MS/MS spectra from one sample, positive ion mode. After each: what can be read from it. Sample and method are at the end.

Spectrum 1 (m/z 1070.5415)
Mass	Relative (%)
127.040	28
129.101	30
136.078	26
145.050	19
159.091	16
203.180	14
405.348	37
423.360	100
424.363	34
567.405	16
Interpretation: Best ion formula, uncertain: C53H84NO21+. A better scan would help confirm this. tR 436 s.
Peak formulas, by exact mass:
  423.360 C30H47O+
  405.348 C30H45+
  203.180 C15H23+
  145.050 C6H9O4+
  127.040 C6H7O3+

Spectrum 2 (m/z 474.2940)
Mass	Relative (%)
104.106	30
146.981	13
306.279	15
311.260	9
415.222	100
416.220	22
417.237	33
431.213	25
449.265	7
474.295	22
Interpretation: Probably LPC O-14:1, C22H46NO6P, as [M+Na]+. tR 490 s.
Peak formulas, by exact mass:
  474.295 C22H46NNaO6P+ (precursor)
  417.237 C19H39NaO6P+ loss of C3H7N
  415.222 C19H37NaO6P+ loss of C3H9N
  306.279 C20H36NO+
  146.981 C2H5NaO4P+
  104.106 C5H14NO+

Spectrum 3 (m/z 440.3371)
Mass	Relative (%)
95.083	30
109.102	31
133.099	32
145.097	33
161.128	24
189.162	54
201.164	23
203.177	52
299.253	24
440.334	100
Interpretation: By mass alone: 109.102 C8H13+. tR 487 s.

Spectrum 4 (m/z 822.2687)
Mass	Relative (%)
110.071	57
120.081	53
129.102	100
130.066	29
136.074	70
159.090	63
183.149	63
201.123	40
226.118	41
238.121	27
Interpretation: By mass alone: 129.102 C6H13N2O+, 120.081 C8H10N+. Commonly read as 120.081 (phenylalanine immonium), though other structures fit. tR 453 s.

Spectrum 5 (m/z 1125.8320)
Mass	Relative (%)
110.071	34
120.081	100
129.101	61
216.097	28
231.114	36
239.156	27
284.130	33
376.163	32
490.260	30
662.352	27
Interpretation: By mass alone: 120.081 C8H10N+, 110.071 C5H8N3+. Commonly read as 120.081 (phenylalanine immonium), 110.071 (histidine immonium), though other structures fit. tR 403 s.

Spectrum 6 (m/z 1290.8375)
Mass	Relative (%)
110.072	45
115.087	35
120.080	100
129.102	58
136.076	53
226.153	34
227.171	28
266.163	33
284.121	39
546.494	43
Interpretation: By mass alone: 120.080 C8H10N+, 115.087 C5H11N2O+. Commonly read as 120.080 (phenylalanine immonium), though other structures fit. tR 401 s.

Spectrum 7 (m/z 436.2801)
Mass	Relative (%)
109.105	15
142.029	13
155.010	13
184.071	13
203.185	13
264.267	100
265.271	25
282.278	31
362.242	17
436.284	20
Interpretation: Best ion formula, uncertain: C21H43NO6P+. tR 503 s.
Peak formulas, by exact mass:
  436.284 C21H43NO6P+ (precursor)
  362.242 C18H37NO4P+ loss of C3H6O2
  282.278 C18H36NO+
  264.267 C18H34N+
  155.010 C3H8O5P+

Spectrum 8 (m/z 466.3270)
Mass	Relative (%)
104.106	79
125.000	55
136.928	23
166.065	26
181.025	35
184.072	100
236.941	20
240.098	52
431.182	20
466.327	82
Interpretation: Probably LPC O-15:1, C23H48NO6P, as [M+H]+. tR 517 s.
Peak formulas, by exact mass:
  466.327 C23H49NO6P+ (precursor)
  240.098 C8H19NO5P+
  184.072 C5H15NO4P+
  181.025 C5H10O5P+
  125.000 C2H6O4P+
  104.106 C5H14NO+

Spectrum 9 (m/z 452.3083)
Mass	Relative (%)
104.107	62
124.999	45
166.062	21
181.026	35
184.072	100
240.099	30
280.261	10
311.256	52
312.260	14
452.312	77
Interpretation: A weak lead: LPC O-14:1, C22H46NO6P, [M+H]+. tR 488 s.
Peak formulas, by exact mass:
  452.312 C22H47NO6P+ (precursor)
  311.256 C19H35O3+
  240.099 C8H19NO5P+
  184.072 C5H15NO4P+
  181.026 C5H10O5P+
  166.062 C5H13NO3P+
  124.999 C2H6O4P+
  104.107 C5H14NO+

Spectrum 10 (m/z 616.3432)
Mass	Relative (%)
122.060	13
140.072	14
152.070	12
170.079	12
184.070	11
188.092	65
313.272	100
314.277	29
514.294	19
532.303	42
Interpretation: Best ion formula, uncertain: C27H55NO12P+. Likely class: Glycerophospholipids. tR 506 s.
Peak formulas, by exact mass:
  532.303 C26H47NO8P+ loss of CH8O4
  514.294 C26H45NO7P+
  313.272 C19H37O3+
  188.092 C8H14NO4+
  152.070 C8H10NO2+
  122.060 C7H8NO+
Ranked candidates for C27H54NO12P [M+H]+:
  CCCCCCCCCCCCCCCC(=O)OCC(O)COP(=O)(O)OCCNCC1(O)OCC(O)C(O)C1O (0.20)
  CCCCCCCCCCCCCCCC(=O)OC(CO)COP(=O)(O)OCCNCC1(O)OCC(O)C(O)C1O (0.11)
  not listed (0.69)

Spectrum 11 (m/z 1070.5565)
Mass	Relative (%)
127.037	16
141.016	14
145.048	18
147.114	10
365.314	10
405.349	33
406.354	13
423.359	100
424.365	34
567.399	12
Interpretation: Best ion formula, uncertain: C53H84NO21+. A better scan would help confirm this. tR 443 s.
Peak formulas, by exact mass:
  423.359 C30H47O+
  405.349 C30H45+
  145.048 C6H9O4+

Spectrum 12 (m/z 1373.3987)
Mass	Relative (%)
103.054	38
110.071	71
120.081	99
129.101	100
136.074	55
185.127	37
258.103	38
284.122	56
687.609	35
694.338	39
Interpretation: By mass alone: 120.081 C8H10N+, 103.054 C8H7+. Commonly read as 120.081 (phenylalanine immonium), though other structures fit. tR 401 s.

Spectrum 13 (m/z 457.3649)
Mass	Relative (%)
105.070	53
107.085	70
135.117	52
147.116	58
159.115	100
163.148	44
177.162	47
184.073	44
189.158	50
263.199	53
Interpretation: By mass alone: 163.148 C12H19+, 147.116 C11H15+, 135.117 C10H15+, 107.085 C8H11+, 105.070 C8H9+. tR 494 s.

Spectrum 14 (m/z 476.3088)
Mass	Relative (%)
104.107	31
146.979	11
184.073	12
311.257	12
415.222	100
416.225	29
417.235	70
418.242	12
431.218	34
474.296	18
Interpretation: Best ion formula, uncertain: C22H48NNaO6P+. tR 488 s.

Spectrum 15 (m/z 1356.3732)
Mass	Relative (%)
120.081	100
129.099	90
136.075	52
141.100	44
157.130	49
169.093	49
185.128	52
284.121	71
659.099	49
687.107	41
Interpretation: By mass alone: 120.081 C8H10N+. Commonly read as 120.081 (phenylalanine immonium), though other structures fit. tR 400 s.

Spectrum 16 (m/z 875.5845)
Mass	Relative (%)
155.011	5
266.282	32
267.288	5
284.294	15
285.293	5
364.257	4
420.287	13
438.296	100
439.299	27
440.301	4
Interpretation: Best ion formula, uncertain: C42H89N2O12P2+. tR 534 s.
Peak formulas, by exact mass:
  284.294 C18H38NO+
  266.282 C18H36N+

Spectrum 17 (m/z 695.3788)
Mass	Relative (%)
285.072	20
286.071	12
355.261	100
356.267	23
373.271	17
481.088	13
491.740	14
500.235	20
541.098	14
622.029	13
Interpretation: Unassigned. tR 417 s.

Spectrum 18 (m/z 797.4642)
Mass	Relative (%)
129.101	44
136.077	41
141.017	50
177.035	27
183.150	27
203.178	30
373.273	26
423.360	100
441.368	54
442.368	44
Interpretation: Unassigned. tR 427 s.

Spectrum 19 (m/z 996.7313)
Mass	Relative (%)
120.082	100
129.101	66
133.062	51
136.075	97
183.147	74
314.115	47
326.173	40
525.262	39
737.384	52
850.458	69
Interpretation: No confident match or formula. tR 473 s.

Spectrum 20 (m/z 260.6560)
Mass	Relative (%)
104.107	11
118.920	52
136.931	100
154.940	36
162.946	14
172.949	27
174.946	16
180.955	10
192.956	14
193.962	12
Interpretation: Likely inorganic or metal-containing ion. tR 531 s.

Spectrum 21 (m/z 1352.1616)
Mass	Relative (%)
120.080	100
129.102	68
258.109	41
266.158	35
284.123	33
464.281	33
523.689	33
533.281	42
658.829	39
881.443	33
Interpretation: By mass alone: 129.102 C6H13N2O+, 120.080 C8H10N+. Commonly read as 120.080 (phenylalanine immonium), though other structures fit. tR 400 s.

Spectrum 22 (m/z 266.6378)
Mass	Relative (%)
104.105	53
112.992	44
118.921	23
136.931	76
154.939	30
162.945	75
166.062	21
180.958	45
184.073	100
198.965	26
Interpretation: No annotation. tR 493 s.

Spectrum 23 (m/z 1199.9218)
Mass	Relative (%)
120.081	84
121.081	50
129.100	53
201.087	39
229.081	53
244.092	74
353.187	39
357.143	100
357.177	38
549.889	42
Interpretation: By mass alone: 120.081 C8H10N+. Commonly read as 120.081 (phenylalanine immonium), though other structures fit. tR 432 s.

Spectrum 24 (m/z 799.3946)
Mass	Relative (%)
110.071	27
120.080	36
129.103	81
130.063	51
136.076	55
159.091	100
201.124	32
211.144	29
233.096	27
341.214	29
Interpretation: By mass alone: 159.091 C10H11N2+, 136.076 C8H10NO+, 120.080 C8H10N+. Commonly read as 159.091 (tryptophan immonium), 136.076 (tyrosine immonium), 120.080 (phenylalanine immonium), though other structures fit. tR 449 s.

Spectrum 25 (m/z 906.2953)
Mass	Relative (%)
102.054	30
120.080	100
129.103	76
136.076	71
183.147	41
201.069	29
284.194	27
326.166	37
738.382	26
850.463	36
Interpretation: By mass alone: 136.076 C8H10NO+, 129.103 C6H13N2O+, 120.080 C8H10N+, 102.054 C4H8NO2+. Commonly read as 136.076 (tyrosine immonium), 120.080 (phenylalanine immonium), though other structures fit. tR 464 s.

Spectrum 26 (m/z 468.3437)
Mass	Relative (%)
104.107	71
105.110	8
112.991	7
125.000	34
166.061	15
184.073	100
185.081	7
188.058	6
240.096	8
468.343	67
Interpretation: A weak lead: LPC O-15:0, C23H50NO6P, [M+H]+. tR 508 s.
Peak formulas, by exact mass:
  468.343 C23H51NO6P+ (precursor)
  184.073 C5H15NO4P+
  166.061 C5H13NO3P+
  125.000 C2H6O4P+
  104.107 C5H14NO+

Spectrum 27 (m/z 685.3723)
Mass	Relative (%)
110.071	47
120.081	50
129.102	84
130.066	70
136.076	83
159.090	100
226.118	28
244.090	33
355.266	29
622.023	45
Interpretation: By mass alone: 136.076 C8H10NO+, 129.102 C6H13N2O+, 120.081 C8H10N+. Commonly read as 136.076 (tyrosine immonium), 120.081 (phenylalanine immonium), though other structures fit. tR 442 s.

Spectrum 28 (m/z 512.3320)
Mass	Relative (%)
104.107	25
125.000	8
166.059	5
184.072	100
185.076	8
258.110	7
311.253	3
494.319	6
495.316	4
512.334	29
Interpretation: A weak lead: LPC 16:0;O, C24H50NO8P, [M+H]+. tR 483 s.
Peak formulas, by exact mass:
  512.334 C24H51NO8P+ (precursor)
  494.319 C24H49NO7P+ loss of H2O
  258.110 C8H21NO6P+
  184.072 C5H15NO4P+
  125.000 C2H6O4P+
  104.107 C5H14NO+

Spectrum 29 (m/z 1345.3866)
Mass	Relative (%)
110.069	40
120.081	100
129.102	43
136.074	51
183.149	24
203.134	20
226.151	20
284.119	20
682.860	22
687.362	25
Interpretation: By mass alone: 129.102 C6H13N2O+, 120.081 C8H10N+. Commonly read as 120.081 (phenylalanine immonium), though other structures fit. tR 405 s.

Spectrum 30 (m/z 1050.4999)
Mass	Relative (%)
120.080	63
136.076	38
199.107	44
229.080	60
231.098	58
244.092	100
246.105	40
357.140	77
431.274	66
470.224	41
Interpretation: By mass alone: 120.080 C8H10N+. Commonly read as 120.080 (phenylalanine immonium), though other structures fit. tR 419 s.

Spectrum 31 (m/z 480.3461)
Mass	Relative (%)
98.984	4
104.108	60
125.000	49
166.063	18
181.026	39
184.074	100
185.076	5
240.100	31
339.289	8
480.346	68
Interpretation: Composition C24H51NO6P+; not identified further. Likely class: Glycerophospholipids. tR 535 s.
Peak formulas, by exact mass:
  480.346 C24H51NO6P+ (precursor)
  339.289 C21H39O3+
  181.026 C5H10O5P+
  166.063 C5H13NO3P+
  125.000 C2H6O4P+
  104.108 C5H14NO+

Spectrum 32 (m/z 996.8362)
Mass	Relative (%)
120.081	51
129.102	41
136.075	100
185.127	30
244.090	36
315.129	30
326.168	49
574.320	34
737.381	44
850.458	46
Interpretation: By mass alone: 120.081 C8H10N+. Commonly read as 120.081 (phenylalanine immonium), though other structures fit. tR 457 s.

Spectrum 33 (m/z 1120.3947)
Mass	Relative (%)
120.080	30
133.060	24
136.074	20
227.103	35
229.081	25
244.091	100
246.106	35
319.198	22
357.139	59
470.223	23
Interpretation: By mass alone: 120.080 C8H10N+. Commonly read as 120.080 (phenylalanine immonium), though other structures fit. tR 425 s.

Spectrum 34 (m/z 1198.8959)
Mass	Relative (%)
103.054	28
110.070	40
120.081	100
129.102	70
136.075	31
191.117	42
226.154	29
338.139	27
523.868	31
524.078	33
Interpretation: By mass alone: 120.081 C8H10N+, 103.054 C8H7+. Commonly read as 120.081 (phenylalanine immonium), though other structures fit. tR 402 s.

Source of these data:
Species: Mus musculus
Acquired on: maXis
Preparation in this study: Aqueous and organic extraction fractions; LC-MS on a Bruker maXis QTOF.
Extract: aqueous
Dataset: Mouse dataset
